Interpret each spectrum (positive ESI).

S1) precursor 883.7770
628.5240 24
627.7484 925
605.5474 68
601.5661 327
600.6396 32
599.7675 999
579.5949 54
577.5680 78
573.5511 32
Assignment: Composition C55H104NaO6+; not identified further. A better scan would help confirm this. Elutes at 28.7 min.

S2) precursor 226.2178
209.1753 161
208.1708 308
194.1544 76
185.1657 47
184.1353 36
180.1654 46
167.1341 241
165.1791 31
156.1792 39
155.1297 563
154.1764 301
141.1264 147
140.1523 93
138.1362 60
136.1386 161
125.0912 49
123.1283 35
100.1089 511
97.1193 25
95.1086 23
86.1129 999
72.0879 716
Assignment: Ion formula probably C14H28NO+. A better scan would help confirm this. Much of the strong signal is not assigned to this ion. Elutes at 28.8 min.

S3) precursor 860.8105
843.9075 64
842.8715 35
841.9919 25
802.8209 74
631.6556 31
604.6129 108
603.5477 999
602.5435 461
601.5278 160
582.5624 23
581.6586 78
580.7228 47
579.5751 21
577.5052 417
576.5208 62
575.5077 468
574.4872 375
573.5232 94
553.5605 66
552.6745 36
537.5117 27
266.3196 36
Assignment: Ion formula probably C55H106NO5+. Elutes at 28.9 min.

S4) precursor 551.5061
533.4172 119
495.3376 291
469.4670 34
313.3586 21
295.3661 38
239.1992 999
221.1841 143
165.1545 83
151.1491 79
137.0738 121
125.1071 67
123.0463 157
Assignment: Composition C35H67O4+; not identified further. A better scan would help confirm this. Elutes at 28.9 min.

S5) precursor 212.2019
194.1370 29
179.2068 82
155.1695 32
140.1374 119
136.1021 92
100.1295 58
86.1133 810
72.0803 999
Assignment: Ion formula probably C13H26NO+. A better scan would help confirm this. Elutes at 28.9 min.
Annotated peaks: 72.0803: C4H10N+

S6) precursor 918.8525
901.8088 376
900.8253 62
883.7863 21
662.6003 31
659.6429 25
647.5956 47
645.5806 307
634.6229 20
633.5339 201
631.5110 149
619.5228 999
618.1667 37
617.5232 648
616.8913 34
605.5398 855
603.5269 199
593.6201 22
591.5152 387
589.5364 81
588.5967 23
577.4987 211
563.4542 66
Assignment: Composition C58H112NO6+; not identified further. Elutes at 28.9 min.

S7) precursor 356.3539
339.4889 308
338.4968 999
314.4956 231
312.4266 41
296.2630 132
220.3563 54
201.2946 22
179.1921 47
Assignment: Composition C22H46NO2+; not identified further. A better scan would help confirm this. Much of the strong signal is not assigned to this ion. Elutes at 28.9 min.

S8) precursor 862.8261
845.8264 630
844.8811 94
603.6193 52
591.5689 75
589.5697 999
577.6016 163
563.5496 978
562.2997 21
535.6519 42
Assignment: Ion formula probably C55H108NO5+. Elutes at 29.0 min.

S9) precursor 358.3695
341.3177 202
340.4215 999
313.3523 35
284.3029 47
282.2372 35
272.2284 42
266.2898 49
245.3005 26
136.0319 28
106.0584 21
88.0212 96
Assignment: Ion formula probably C22H48NO2+. Elutes at 29.0 min.

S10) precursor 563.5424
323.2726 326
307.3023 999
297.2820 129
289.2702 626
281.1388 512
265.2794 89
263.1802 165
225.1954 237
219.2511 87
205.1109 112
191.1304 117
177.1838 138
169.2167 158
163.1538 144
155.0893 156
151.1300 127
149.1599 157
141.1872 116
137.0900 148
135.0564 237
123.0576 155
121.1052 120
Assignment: Ion formula probably C37H71O3+. Much of the strong signal is not assigned to this ion. Elutes at 29.0 min.

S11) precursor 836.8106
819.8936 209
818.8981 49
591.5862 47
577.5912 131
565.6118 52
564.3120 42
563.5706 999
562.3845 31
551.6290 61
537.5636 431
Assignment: Composition C53H106NO5+; not identified further. A better scan would help confirm this. Elutes at 29.0 min.

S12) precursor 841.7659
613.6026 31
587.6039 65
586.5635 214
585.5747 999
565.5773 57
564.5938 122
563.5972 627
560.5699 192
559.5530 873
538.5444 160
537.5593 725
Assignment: Ion formula probably C53H102NaO5+. This ion alone may not settle the call. Elutes at 29.0 min.

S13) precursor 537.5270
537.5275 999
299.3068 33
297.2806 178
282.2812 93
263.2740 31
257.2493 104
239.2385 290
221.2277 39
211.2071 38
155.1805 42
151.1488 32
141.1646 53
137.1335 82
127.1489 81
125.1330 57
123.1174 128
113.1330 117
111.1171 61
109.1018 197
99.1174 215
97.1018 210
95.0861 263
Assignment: Ranked ion formulas (unconfirmed): C35H69O3+ (score 0.89, explains 92%). Top candidate: [M+H]+ of C35H68O3. Under C35H69O3+: fragment formulas: 297.2806 C19H37O2+, 263.2740 C19H35+, 257.2493 C16H33O2+, 239.2385 C16H31O+, 221.2277 C16H29+, 211.2071 C14H27O+, 155.1805 C11H23+, 151.1488 C11H19+, 141.1646 C10H21+, 137.1335 C10H17+, 127.1489 C9H19+, 125.1330 C9H17+, 123.1174 C9H15+, 113.1330 C8H17+, 111.1171 C8H15+, 109.1018 C8H13+, 99.1174 C7H15+, 97.1018 C7H13+, 95.0861 C7H11+. Elutes at 29.0 min.

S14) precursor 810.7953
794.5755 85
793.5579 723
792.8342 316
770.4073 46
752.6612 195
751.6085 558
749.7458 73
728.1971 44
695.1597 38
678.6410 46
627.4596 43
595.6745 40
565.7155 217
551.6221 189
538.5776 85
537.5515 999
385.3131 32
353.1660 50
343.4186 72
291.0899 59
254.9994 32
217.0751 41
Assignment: Ion formula probably C51H104NO5+. Much of the strong signal is not assigned to this ion. Elutes at 29.0 min.

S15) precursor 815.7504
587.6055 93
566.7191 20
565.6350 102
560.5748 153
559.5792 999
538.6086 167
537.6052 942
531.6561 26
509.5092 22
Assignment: Ion formula probably C51H100NaO5+. This ion alone may not settle the call. Elutes at 29.1 min.

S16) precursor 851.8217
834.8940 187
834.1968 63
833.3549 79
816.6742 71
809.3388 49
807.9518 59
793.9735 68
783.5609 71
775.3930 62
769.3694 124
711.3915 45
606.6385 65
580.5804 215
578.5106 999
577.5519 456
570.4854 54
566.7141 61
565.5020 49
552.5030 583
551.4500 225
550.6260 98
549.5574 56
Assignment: Ion formula probably C53H107N2O5+. A better scan would help confirm this. Elutes at 29.1 min.

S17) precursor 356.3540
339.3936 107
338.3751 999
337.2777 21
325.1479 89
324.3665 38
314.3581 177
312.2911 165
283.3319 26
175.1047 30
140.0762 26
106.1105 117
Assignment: Composition C22H46NO2+; not identified further. Much of the strong signal is not assigned to this ion. Elutes at 29.1 min.

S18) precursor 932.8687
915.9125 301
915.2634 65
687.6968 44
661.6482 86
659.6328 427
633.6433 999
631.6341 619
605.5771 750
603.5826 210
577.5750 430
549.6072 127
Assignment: Ion formula probably C59H114NO6+. A better scan would help confirm this. Elutes at 29.1 min.

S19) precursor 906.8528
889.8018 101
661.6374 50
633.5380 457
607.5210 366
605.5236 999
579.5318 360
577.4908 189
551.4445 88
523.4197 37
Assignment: Ion formula probably C57H112NO6+. Much of the strong signal is not assigned to this ion. Elutes at 29.1 min.

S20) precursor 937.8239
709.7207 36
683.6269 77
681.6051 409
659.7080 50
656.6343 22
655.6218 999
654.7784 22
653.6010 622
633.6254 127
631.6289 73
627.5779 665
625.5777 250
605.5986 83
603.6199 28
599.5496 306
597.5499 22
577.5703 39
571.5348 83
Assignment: Composition C59H110NaO6+; not identified further. A better scan would help confirm this. Elutes at 29.1 min.

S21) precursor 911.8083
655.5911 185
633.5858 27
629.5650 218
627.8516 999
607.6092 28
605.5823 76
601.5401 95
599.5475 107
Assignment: Composition C57H108NaO6+; not identified further. A better scan would help confirm this. Elutes at 29.2 min.

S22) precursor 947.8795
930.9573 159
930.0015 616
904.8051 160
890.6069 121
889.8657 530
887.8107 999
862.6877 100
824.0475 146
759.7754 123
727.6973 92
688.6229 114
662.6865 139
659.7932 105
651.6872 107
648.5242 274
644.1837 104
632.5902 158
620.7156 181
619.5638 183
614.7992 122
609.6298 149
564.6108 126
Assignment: Ion formula probably C59H115N2O6+. This ion alone may not settle the call. Elutes at 29.2 min.

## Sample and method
Sample origin: Homo sapiens
Mass spectrometer: LTQ Orbitrap Velos
Treatment: viral protein NSP8 plasmid
Material: cells
Time: 48 h
Strain: HEK293T
Title: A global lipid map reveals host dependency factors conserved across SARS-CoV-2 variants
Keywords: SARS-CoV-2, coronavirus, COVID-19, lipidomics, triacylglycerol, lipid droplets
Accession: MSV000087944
